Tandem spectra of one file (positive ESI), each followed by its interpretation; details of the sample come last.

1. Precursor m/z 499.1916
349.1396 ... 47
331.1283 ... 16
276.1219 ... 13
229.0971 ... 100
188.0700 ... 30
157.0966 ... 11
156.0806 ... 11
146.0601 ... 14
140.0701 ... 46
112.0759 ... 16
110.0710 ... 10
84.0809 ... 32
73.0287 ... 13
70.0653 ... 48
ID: Tentative formulas, best first: C22H31N2O11+ 0.59. The first would be C22H30N2O11 as [M+H]+. If C22H31N2O11+: assigned ions: 349.1396 C17H21N2O6+, 331.1283 C17H19N2O5+, 276.1219 C15H18NO4+, 229.0971 C13H13N2O2+, 188.0700 C11H10NO2+, 157.0966 C7H13N2O2+, 156.0806 C11H10N+, 146.0601 C9H8NO+, 140.0701 C7H10NO2+, 112.0759 C6H10NO+, 84.0809 C5H10N+, 73.0287 C3H5O2+, 70.0653 C4H8N+. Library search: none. RT 59 s.

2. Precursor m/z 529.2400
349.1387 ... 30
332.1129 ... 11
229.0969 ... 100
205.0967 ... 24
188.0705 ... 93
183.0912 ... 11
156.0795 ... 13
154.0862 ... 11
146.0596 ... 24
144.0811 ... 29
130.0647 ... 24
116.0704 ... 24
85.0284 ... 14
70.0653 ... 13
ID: By mass alone: 154.0862 C8H12NO2+, 144.0811 C10H10N+, 130.0647 C9H8N+, 116.0704 C5H10NO2+, 85.0284 C4H5O2+, 70.0653 C4H8N+. Often a marker: 130.0647 (indole methylene); isomers are possible. Formula: undetermined. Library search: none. RT 57 s.

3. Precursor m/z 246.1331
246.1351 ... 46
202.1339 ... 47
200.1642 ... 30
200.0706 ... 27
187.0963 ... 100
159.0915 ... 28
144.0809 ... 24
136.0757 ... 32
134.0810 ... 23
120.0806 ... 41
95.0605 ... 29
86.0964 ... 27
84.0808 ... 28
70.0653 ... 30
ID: Tentative composition C11H20NO5+. Confidence 0.53. RT 61 s.
Fragment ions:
  70.0653 C4H8N+ (C7H12O5 lost)
  84.0808 C5H10N+ (C6H10O5 lost)
  86.0964 C5H12N+ (C6H8O5 lost)
  120.0806 C8H10N+ (C3H10O5 lost)
  134.0810 C5H12NO3+ (C6H8O2 lost)
  136.0757 C8H10NO+ (C3H10O4 lost)
  144.0809 C10H10N+ (CH10O5 lost)
  187.0963 C9H15O4+ (C2H5NO lost)
  246.1351 precursor

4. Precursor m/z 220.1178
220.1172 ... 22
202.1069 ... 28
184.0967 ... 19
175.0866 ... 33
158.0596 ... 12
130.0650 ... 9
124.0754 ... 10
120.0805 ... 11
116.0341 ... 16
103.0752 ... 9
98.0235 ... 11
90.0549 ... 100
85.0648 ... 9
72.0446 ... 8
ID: Likely pantothenic acid, CC(C)(CO)C(O)C(=O)NCCC(=O)O (C9H17NO5, [M+H]+). Confidence 0.86. RT 62 s.
Fragment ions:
  72.0446 C3H6NO+ (C6H12O4 lost)
  85.0648 C5H9O+ (C4H9NO4 lost)
  90.0549 C3H8NO2+ (C6H10O3 lost)
  98.0235 C4H4NO2+ (C5H14O3 lost)
  103.0752 C5H11O2+ (*C(O)C(C)(C)CO)
  116.0341 C4H6NO3+ (*C(=O)NCCC(=O)O)
  120.0805 C8H10N+ (CH8O5 lost)
  124.0754 C7H10NO+ (C2H8O4 lost)
  130.0650 C9H8N+ (H10O5 lost)
  184.0967 C9H14NO3+ (2 H2O lost)
  202.1069 C9H16NO4+ (H2O lost)
  220.1172 precursor
Structure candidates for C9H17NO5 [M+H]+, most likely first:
  86% pantothenic acid, CC(C)(CO)C(O)C(=O)NCCC(=O)O
  14% other

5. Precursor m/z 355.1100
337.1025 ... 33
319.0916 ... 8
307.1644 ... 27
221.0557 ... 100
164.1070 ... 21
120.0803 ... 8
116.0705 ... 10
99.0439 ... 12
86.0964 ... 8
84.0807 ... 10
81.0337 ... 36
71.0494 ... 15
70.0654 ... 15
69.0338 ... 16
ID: By mass alone: 164.1070 C10H14NO+, 120.0803 C8H10N+, 116.0705 C5H10NO2+, 99.0439 C5H7O2+, 86.0964 C5H12N+, 84.0807 C5H10N+, 81.0337 C5H5O+, 71.0494 C4H7O+, 70.0654 C4H8N+, 69.0338 C4H5O+. Formula: undetermined. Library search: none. RT 68 s.

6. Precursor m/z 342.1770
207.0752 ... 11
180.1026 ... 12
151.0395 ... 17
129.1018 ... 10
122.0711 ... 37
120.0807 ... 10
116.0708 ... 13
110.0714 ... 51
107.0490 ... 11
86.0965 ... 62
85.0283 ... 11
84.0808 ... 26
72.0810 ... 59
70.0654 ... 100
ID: By mass alone: 129.1018 C6H13N2O+, 122.0711 C6H8N3+, 120.0807 C8H10N+, 116.0708 C5H10NO2+, 110.0714 C5H8N3+, 107.0490 C7H7O+, 86.0965 C5H12N+, 85.0283 C4H5O2+, 84.0808 C5H10N+, 72.0810 C4H10N+, 70.0654 C4H8N+. Often a marker: 110.0714 (histidine immonium), 86.0965 (leucine or isoleucine immonium), 84.0808 (lysine or pipecolate immonium); isomers are possible. Tentative formulas, best first: C14H24N5O5+ 0.31. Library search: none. RT 56 s.

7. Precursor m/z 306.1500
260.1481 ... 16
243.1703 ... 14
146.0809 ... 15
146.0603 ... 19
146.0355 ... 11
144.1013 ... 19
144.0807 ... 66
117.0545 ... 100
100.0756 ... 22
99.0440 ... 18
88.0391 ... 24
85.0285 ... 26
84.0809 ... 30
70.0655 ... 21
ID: By mass alone: 144.0807 C10H10N+, 117.0545 C5H9O3+, 100.0756 C5H10NO+, 99.0440 C5H7O2+, 88.0391 C3H6NO2+, 85.0285 C4H5O2+, 84.0809 C5H10N+, 70.0655 C4H8N+. Often a marker: 84.0809 (lysine or pipecolate immonium), 70.0655 (proline immonium); isomers are possible. Formula: undetermined. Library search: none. RT 68 s.

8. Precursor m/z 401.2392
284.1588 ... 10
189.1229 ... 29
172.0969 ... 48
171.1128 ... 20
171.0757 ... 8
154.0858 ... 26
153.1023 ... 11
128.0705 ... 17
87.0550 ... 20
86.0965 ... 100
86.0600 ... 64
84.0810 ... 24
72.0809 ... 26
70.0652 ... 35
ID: Tentative formulas, best first: C18H33N4O6+ 0.54. The first would be C18H32N4O6 as [M+H]+. If C18H33N4O6+: peaks explained: 189.1229 C8H17N2O3+, 172.0969 C8H14NO3+, 171.1128 C8H15N2O2+, 171.0757 C7H11N2O3+, 154.0858 C8H12NO2+, 153.1023 C8H13N2O+, 128.0705 C6H10NO2+, 87.0550 C3H7N2O+, 86.0965 C5H12N+, 86.0600 C4H8NO+, 84.0810 C5H10N+, 72.0809 C4H10N+, 70.0652 C4H8N+. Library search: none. RT 72 s.

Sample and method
Source given for the study: C57BL/6N
Mass spectrometer: Q Exactive
Extract: methanol-water (1:1)
Time: pre sleep deprivation
Method: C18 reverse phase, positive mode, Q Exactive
Material: control food
Latitude and longitude as deposited: 42.06 N, 87.67 W
Study: ONR Primary - Stool
Keywords: sleep, GNPS, ONR, Stool, Metabolomics
